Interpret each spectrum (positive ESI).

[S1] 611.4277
137.0606 | 1% "C8H9O2+" / 151.0764 | 5% "C9H11O2+" / 279.2303 | 1% / 317.2090 | 22% "C18H30NaO3+" / 318.2124 | 4% / 327.2256 | 2% / 333.2064 | 1% "C20H29O4+" / 335.2170 | 3% / 336.2168 | 1% / 337.2316 | 1% / 431.3951 | 2% / 432.3925 | 2% / 594.4205 | 1% / 595.4293 | 1% / 609.4350 | 1% / 611.4291 | 100% "C36H60NaO6+ precursor"
-> Ion formula probably C36H60NaO6+. A better scan would help confirm this. Retention 541 s.

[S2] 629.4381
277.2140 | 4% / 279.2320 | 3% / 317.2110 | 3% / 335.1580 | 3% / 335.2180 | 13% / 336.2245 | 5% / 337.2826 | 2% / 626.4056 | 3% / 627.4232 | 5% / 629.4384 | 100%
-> Ion formula probably C36H62NaO7+. A better scan would help confirm this. Retention 486 s.

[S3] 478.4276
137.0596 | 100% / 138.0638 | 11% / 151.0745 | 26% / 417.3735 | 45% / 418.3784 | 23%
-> Ranked ion formulas (unconfirmed): C30H56NO3+ (score 0.26, explains 56%). Retention 544 s.

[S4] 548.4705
70.0659 | 2% / 95.0858 | 3% / 97.1017 | 3% / 107.0862 | 3% / 109.1023 | 7% "C8H13+" / 116.0704 | 7% "C5H10NO2+" / 121.1014 | 2% / 133.1032 | 8% / 135.1178 | 3% / 137.0591 | 100% "C8H9O2+" / 137.0918 | 4% / 138.0635 | 8% / 139.1139 | 2% / 147.1175 | 3% / 151.0754 | 29% "C9H11O2+" / 159.1142 | 3% / 165.0910 | 5% "C10H13O2+" / 175.1472 | 3% / 177.1275 | 5% "C12H17O+" / 179.1444 | 2% / 239.2364 | 2% / 249.2240 | 3% / 259.2062 | 3% / 277.2185 | 10% / 295.2241 | 8% / 319.2617 | 3% / 337.2702 | 3% / 417.3744 | 44% "C28H49O2+ (C6H13NO2 lost)" / 418.3770 | 14% / 419.3800 | 3% / 431.3880 | 20% "C29H51O2+ (C5H11NO2 lost)" / 432.3935 | 8% / 433.3979 | 3% / 445.4021 | 4% / 545.3862 | 3% / 546.4579 | 3%
-> Ion formula probably C34H62NO4+. Retention 580 s.

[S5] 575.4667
93.0705 | 14% "C7H9+" / 95.0858 | 25% "C7H11+" / 99.0826 | 10% / 107.0863 | 16% "C8H11+" / 109.1015 | 38% "C8H13+" / 119.0862 | 11% "C9H11+" / 121.1022 | 27% "C9H13+" / 123.1169 | 19% "C9H15+" / 125.0957 | 16% "C8H13O+" / 133.1006 | 19% "C10H13+" / 135.1168 | 27% "C10H15+" / 137.0967 | 24% "C9H13O+" / 137.1319 | 12% "C10H17+" / 139.1118 | 13% "C9H15O+" / 147.1171 | 25% "C11H15+" / 149.1329 | 24% "C11H17+" / 151.1103 | 15% / 155.1069 | 13% "C9H15O2+" / 161.1321 | 27% "C12H17+" / 163.1488 | 12% "C12H19+" / 165.1284 | 14% "C11H17O+" / 175.1480 | 16% "C13H19+" / 177.1257 | 11% / 179.1415 | 12% / 189.1176 | 9% / 231.2105 | 14% "C17H27+" / 241.1965 | 10% / 245.2249 | 12% / 249.2224 | 25% "C17H29O+" / 259.2049 | 12% / 263.2367 | 31% "C18H31O+" / 277.2169 | 100% "C18H29O2+" / 278.2203 | 22% / 295.2266 | 46% "C18H31O3+" / 296.2260 | 10% / 457.3675 | 11% "C30H49O3+ (C6H14O2 lost)"
-> Ion formula probably C36H63O5+. The call may need more than this one scan. Retention 564 s.

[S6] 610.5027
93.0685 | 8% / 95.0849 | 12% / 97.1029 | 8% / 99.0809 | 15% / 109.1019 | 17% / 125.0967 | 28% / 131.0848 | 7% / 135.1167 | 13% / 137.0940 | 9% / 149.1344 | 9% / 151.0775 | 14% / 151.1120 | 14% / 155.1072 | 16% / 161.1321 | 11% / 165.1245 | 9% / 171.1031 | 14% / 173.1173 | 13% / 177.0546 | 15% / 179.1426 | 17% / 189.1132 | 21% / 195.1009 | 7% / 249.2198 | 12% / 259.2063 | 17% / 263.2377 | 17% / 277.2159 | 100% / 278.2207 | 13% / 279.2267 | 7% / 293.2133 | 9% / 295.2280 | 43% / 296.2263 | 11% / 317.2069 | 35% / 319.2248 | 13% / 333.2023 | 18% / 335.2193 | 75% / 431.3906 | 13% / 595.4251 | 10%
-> Small ions: 173.1173 C9H17O3+, 161.1321 C12H17+, 155.1072 C9H15O2+, 151.1120 C10H15O+, 135.1167 C10H15+, 125.0967 C8H13O+, 109.1019 C8H13+, 99.0809 C6H11O+. Retention 565 s.

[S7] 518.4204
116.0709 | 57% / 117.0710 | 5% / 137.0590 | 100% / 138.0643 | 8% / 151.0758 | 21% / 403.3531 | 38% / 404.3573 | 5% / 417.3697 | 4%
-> Small ions: 151.0758 C9H11O2+, 116.0709 C5H10NO2+. Retention 552 s.

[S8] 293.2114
79.0550 | 15% "C6H7+" / 81.0333 | 7% "C5H5O+" / 81.0711 | 23% / 91.0545 | 24% "C7H7+" / 93.0709 | 26% "C7H9+" / 95.0491 | 25% "C6H7O+ (C12H22O2 lost)" / 95.0846 | 15% / 96.0521 | 8% / 97.0663 | 9% / 97.1019 | 7% "C7H13+ (C11H16O3 lost)" / 105.0446 | 9% / 105.0701 | 17% "C8H9+ (C10H20O3 lost)" / 107.0493 | 100% "C7H7O+ (C11H22O2 lost)" / 107.0874 | 24% / 108.0552 | 13% / 109.1026 | 10% / 117.0714 | 7% / 119.0854 | 33% "C9H11+ (C9H18O3 lost)" / 121.0675 | 9% / 121.1002 | 15% / 131.0846 | 24% / 133.0675 | 7% / 133.1010 | 14% "C10H13+ (C8H16O3 lost)" / 137.0947 | 21% / 145.1002 | 17% / 147.1198 | 9% / 149.0958 | 86% "C10H13O+ (C8H16O2 lost)" / 150.1029 | 10% / 151.1104 | 16% / 159.1166 | 13% "C12H15+ (C6H14O3 lost)" / 161.1334 | 10% "C12H17+ (C6H12O3 lost)" / 163.1120 | 12% "C11H15O+ (C7H14O2 lost)" / 173.1337 | 7% "C13H17+ (C5H12O3 lost)" / 175.1151 | 11% / 191.1407 | 8% / 275.2000 | 19% "C18H27O2+ (H2O lost)"
-> Ion C18H29O3+, likely [M+H]+ of C18H28O3; structure open. Retention 358 s.

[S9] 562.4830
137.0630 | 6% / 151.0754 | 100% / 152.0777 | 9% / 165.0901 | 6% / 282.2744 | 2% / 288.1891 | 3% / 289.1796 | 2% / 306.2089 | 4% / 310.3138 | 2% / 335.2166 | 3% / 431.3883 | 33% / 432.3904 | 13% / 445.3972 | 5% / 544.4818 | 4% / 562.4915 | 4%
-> Ranked ion formulas (unconfirmed): C35H64NO4+ (score 0.69, explains 42%). Assuming C35H64NO4+: fragment formulas: 431.3883 C29H51O2+, 151.0754 C9H11O2+. Retention 573 s.

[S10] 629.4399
147.1185 | 2% / 171.1063 | 2% / 195.1032 | 1% / 261.1458 | 2% / 277.2167 | 3% / 313.1825 | 1% / 317.2127 | 10% / 318.2115 | 2% / 319.2233 | 10% / 321.2400 | 2% / 327.2277 | 2% / 331.1890 | 3% / 333.2018 | 5% / 335.2193 | 72% "C18H32NaO4+" / 336.2218 | 10% / 337.2310 | 5% / 349.1971 | 5% / 351.2126 | 5% / 611.4312 | 2% / 626.4440 | 3% / 627.4181 | 13% / 629.4390 | 100% "C36H62NaO7+ precursor"
-> Ion C36H62NaO7+, likely [M+Na]+ of C36H62O7; structure open. Retention 541 s.

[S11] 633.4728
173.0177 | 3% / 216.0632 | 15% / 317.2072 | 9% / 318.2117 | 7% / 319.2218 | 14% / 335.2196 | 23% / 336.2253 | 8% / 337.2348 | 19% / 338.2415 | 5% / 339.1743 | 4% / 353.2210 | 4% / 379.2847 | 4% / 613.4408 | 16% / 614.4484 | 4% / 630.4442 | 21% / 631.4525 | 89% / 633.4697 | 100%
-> Ion C36H66NaO7+, likely [M+Na]+ of C36H66O7; structure open. Retention 517 s.

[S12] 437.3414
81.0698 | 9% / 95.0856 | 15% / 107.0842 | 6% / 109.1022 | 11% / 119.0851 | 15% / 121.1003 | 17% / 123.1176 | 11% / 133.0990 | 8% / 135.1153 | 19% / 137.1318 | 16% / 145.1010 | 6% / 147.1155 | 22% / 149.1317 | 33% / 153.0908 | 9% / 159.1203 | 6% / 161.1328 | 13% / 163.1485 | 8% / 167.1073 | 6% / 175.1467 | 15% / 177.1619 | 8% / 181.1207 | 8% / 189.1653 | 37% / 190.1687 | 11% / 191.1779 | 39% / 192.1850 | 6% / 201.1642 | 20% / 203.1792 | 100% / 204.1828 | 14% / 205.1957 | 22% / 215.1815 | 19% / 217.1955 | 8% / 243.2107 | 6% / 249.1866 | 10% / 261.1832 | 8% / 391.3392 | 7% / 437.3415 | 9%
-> Small ions: 167.1073 C10H15O2+, 163.1485 C12H19+, 161.1328 C12H17+, 145.1010 C11H13+, 119.0851 C9H11+, 95.0856 C7H11+, 81.0698 C6H9+. Retention 324 s.

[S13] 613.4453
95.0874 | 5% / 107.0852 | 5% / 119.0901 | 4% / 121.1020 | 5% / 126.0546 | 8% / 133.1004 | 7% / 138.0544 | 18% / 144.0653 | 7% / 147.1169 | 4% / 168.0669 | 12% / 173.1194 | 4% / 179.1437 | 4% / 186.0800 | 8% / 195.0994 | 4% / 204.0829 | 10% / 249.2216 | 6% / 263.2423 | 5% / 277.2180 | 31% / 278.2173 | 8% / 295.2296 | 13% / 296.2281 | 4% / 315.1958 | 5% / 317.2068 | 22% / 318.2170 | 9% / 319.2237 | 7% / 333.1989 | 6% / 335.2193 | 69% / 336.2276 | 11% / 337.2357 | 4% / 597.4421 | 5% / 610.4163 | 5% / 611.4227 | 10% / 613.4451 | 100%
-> Ion formula probably C36H62NaO6+. A better scan would help confirm this. Retention 562 s.

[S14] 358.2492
95.0606 | 14% "C5H7N2+" / 109.1052 | 3% / 135.1202 | 4% / 150.1286 | 9% "C10H16N+" / 162.1260 | 6% / 164.1428 | 8% "C11H18N+ (C10H14N2O2 lost)" / 174.1038 | 7% / 176.1435 | 5% "C12H18N+ (C9H14N2O2 lost)" / 188.1179 | 4% "C11H14N3+ (C10H18O2 lost)" / 190.1581 | 3% / 200.1210 | 3% / 220.2062 | 16% "C15H26N+ (C6H6N2O2 lost)" / 232.1795 | 6% / 232.2067 | 20% "C16H26N+ (C5H6N2O2 lost)" / 233.2104 | 6% / 244.1803 | 14% "C15H22N3+ (C6H10O2 lost)" / 246.1982 | 6% / 258.1972 | 10% "C16H24N3+ (C5H8O2 lost)" / 312.2444 | 3% / 314.2586 | 100% "C20H32N3+ (CO2 lost)" / 315.2641 | 15%
-> Ion formula probably C21H32N3O2+. Retention 351 s.

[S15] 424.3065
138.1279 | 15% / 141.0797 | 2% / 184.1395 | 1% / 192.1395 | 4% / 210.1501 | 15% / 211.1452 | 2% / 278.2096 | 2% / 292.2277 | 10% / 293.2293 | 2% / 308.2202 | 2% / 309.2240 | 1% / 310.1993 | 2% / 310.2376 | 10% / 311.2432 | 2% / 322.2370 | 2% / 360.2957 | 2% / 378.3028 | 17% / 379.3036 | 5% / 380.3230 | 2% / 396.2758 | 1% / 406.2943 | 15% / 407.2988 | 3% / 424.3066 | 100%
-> Ion C24H42NO5+, likely [M+H]+ of C24H41NO5; structure open. Retention 350 s.

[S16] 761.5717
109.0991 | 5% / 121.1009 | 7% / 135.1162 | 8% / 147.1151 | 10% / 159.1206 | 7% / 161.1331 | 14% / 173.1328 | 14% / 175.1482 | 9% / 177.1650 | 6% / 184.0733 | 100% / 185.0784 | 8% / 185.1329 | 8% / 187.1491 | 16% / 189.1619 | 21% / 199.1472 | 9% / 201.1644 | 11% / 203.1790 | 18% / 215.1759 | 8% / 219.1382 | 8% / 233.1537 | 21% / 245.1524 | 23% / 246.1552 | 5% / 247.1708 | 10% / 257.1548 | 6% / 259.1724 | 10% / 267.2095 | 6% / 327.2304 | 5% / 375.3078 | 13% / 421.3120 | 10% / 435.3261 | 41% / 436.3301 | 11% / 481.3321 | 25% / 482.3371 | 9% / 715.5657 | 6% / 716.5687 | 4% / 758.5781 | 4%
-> Small ions: 173.1328 C13H17+, 161.1331 C12H17+, 121.1009 C9H13+. Retention 520 s.

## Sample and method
Source given for the study: food metagenome
MS platform: maXis
Food category: food_source_plant
Method: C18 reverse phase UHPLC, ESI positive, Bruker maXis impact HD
Extract: ethanol-water (19:1)
Material: Quinoa_raw
Setting: solid material, frozen
Study: GFOP - Food - Beverage - Data set 1
